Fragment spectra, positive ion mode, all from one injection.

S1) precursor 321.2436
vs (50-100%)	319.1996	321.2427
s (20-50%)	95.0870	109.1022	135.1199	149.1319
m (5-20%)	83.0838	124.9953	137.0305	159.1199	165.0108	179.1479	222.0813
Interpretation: Best ion formula, uncertain: C20H33O3+. A better scan would help confirm this. Some main peaks are unassigned, so the spectrum may be mixed. It comes off at 413 s.

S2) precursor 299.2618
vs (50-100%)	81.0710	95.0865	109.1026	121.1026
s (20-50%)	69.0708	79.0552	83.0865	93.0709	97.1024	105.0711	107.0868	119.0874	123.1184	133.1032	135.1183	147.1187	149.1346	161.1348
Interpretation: A weak lead: FA 18:1;O, C18H34O3, [M+H]+. Confidence 0.51. It comes off at 414 s.
Peaks: 69.0708 = C5H9+; 79.0552 = C6H7+; 81.0710 = C6H9+; 83.0865 = C6H11+; 93.0709 = C7H9+; 95.0865 = C7H11+; 97.1024 = C7H13+; 105.0711 = C8H9+ (C10H26O3 lost); 107.0868 = C8H11+ (C10H24O3 lost); 109.1026 = C8H13+ (C10H22O3 lost); 121.1026 = C9H13+ (C9H22O3 lost); 123.1184 = C9H15+ (C9H20O3 lost); 135.1183 = C10H15+ (C8H20O3 lost); 147.1187 = C11H15+ (C7H20O3 lost)

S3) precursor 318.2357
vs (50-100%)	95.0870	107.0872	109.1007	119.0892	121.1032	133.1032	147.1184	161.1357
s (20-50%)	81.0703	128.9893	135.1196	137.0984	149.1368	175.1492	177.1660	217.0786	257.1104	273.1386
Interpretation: Best ion formula, uncertain: C20H33NP+. Some main peaks are unassigned, so the spectrum may be mixed. It comes off at 415 s.

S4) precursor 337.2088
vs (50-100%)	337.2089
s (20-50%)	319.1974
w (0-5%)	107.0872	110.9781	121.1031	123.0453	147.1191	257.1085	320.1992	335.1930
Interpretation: Precursor loses H2O to 319.1974. By mass alone: 123.0453 C7H7O2+. Ranked ion formulas (unconfirmed): C15H34N2O2PS+, score 0.12. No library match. It comes off at 419 s.

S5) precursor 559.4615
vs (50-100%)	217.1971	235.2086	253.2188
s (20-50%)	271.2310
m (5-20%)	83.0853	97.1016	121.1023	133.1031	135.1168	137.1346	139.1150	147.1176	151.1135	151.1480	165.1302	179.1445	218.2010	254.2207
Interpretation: Best ion formula, uncertain: C32H63O7+. Confidence 0.53. It comes off at 420 s.
Peaks: 83.0853 = C6H11+; 97.1016 = C7H13+; 121.1023 = C9H13+; 135.1168 = C10H15+; 147.1176 = C11H15+; 151.1135 = C10H15O+; 151.1480 = C11H19+; 179.1445 = C12H19O+; 217.1971 = C16H25+; 253.2188 = C16H29O2+
Ranked candidates for C32H62O7 [M+H]+: O=C(O)CCCCCCCCC(O)CCCCCCOC(=O)CCCCCCCCC(O)CCCCCCO (0.07); O=C(O)CCCCCCCCC(CCCCCCO)OC(=O)CCCCCCCCC(O)CCCCCCO (0.06); other (0.87)

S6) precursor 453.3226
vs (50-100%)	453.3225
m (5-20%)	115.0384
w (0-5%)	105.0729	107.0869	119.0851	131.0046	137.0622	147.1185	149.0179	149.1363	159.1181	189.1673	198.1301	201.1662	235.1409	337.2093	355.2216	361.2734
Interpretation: Composition C24H46NaO6+; not identified further. A better scan would help confirm this. It comes off at 422 s.

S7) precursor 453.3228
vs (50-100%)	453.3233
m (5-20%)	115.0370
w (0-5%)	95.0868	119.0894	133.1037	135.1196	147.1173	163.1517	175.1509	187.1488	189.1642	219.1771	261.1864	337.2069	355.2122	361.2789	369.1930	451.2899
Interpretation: Best ion formula, uncertain: C24H46NaO6+. A better scan would help confirm this. Confidence 0.81. It comes off at 424 s.
Peaks: 95.0868 = C7H11+; 115.0370 = C3H8NaO3+; 147.1173 = C11H15+; 187.1488 = C14H19+; 189.1642 = C14H21+; 355.2122 = C17H32NaO6+ (C7H14 lost); 453.3233 = C24H46NaO6+ (precursor)

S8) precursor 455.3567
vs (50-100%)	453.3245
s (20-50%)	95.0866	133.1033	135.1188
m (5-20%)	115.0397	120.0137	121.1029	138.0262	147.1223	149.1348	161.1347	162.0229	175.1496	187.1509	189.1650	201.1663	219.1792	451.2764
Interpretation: Composition C30H47O3+; not identified further. A better scan would help confirm this. Some main peaks are unassigned, so the spectrum may be mixed. It comes off at 429 s.

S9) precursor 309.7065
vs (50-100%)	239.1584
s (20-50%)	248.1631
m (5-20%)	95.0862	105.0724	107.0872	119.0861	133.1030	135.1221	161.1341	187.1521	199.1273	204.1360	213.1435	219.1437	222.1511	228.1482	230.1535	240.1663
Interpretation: By mass alone: 95.0862 C7H11+. No confident formula. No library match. It comes off at 441 s.

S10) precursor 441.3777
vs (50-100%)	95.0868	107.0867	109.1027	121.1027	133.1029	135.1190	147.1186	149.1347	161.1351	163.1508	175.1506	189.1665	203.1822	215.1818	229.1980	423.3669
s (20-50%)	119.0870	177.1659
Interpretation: Best ion formula, uncertain: C30H49O2+. A better scan would help confirm this. Some main peaks are unassigned, so the spectrum may be mixed. It comes off at 448 s.

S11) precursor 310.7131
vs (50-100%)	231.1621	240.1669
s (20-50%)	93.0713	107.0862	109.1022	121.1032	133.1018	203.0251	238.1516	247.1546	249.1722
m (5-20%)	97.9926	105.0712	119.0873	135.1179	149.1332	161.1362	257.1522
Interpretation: By mass alone: 109.1022 C8H13+, 107.0862 C8H11+, 105.0712 C8H9+, 93.0713 C7H9+. No confident formula. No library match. It comes off at 450 s.

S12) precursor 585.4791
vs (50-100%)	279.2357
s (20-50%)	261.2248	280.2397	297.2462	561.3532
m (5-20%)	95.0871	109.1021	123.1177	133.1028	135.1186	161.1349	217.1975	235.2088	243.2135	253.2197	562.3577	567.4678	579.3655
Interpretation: Best ion formula, uncertain: C34H65O7+. A better scan would help confirm this. Some main peaks are unassigned, so the spectrum may be mixed. It comes off at 452 s.

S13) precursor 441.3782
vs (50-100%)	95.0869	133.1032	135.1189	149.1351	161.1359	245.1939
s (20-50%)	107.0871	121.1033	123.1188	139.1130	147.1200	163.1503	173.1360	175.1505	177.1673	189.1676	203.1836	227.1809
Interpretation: By mass alone: 139.1130 C9H15O+, 107.0871 C8H11+, 95.0869 C7H11+. No confident formula. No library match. It comes off at 457 s.

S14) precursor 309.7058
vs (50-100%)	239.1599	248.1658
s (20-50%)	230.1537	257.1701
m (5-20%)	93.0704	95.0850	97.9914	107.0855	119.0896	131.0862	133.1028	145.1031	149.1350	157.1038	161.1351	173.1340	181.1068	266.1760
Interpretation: By mass alone: 107.0855 C8H11+, 93.0704 C7H9+. No confident formula. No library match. It comes off at 460 s.

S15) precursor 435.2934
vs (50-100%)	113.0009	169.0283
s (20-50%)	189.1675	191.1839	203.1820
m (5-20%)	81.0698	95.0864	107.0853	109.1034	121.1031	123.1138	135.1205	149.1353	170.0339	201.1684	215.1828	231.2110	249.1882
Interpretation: By mass alone: 107.0853 C8H11+, 95.0864 C7H11+, 81.0698 C6H9+. No confident formula. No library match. It comes off at 483 s.

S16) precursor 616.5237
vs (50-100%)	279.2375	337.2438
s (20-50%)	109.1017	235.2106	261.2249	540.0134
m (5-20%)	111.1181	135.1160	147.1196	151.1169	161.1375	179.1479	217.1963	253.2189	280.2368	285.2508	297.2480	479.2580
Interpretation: By mass alone: 111.1181 C8H15+, 109.1017 C8H13+. No confident formula. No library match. It comes off at 501 s.

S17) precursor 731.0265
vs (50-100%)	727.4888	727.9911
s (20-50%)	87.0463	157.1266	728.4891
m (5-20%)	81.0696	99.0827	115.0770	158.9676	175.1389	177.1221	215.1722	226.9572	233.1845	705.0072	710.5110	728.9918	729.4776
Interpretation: By mass alone: 115.0770 C6H11O2+, 81.0696 C6H9+. No confident formula. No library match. It comes off at 625 s.

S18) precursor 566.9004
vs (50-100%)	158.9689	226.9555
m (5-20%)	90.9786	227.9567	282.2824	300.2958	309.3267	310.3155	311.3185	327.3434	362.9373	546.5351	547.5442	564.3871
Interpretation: Reads as inorganic or metal-containing ion. Confidence 0.80. It comes off at 652 s.

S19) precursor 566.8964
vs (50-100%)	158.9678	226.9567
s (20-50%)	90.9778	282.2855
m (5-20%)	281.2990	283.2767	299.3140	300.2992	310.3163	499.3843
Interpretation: Reads as inorganic or metal-containing ion. Confidence 0.80. It comes off at 665 s.

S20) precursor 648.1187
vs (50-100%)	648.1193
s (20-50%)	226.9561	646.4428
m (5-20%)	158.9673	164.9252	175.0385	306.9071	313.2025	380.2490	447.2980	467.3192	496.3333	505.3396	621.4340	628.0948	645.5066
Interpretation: Reads as inorganic or metal-containing ion. A better scan would help confirm this. Confidence 0.78. It comes off at 666 s.

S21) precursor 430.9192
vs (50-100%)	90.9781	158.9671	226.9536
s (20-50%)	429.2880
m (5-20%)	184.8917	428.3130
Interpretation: Reads as salt cluster ion (C6H6O12Na7+). Confidence 0.84. It comes off at 687 s.

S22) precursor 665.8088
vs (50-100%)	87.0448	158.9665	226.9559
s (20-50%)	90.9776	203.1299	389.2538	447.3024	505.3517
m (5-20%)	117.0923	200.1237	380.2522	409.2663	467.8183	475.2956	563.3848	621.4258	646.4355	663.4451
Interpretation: Reads as inorganic or metal-containing ion. A better scan would help confirm this. Confidence 0.78. It comes off at 687 s.

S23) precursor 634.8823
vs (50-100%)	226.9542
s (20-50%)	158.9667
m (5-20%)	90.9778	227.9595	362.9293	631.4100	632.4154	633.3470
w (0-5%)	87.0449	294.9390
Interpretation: Reads as inorganic or metal-containing ion. Confidence 0.80. It comes off at 688 s.

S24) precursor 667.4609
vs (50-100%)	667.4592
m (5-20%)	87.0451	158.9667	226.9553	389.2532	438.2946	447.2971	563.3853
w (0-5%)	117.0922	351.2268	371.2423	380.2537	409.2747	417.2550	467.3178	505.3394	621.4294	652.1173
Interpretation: By mass alone: 117.0922 C6H13O2+, 87.0451 C4H7O2+. No confident formula. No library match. It comes off at 690 s.

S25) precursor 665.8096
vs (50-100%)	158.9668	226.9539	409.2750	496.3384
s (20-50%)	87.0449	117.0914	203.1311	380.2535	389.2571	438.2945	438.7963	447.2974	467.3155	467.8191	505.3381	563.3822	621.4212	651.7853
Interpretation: Reads as inorganic or metal-containing ion. A better scan would help confirm this. Confidence 0.78. It comes off at 692 s.

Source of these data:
Source: Mus musculus
MS platform: maXis
Preparation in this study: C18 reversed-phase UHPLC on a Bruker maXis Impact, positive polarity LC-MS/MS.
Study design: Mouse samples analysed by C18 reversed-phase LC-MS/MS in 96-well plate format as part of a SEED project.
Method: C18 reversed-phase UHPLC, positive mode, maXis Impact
Data set: SEED - select analysis files
Keywords: SEED
